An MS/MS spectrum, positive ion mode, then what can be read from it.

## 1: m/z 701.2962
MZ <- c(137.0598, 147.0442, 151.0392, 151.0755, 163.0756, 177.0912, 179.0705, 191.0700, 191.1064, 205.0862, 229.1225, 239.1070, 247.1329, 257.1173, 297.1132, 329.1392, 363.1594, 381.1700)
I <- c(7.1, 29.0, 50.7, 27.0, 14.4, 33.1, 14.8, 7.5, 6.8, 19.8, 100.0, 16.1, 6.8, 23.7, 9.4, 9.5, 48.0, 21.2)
label <- c("C8H9O2+", "C9H7O2+", "C8H7O3+", "C9H11O2+", "C10H11O2+", "C11H13O2+", "C10H11O3+", "C11H11O3+", "C12H15O2+", "C12H13O3+", "C15H17O2+", "C16H15O2+", "C15H19O3+", "C16H17O3+", "C18H17O4+", "C19H21O5+", "C23H23O4+", "C23H25O5+")
-> Likely formula C40H44O11 ([M+H]+, ion C40H45O11+). Observed at 5.5 min.

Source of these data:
Source given for the study: environmental samples
Instrument: Q Exactive
This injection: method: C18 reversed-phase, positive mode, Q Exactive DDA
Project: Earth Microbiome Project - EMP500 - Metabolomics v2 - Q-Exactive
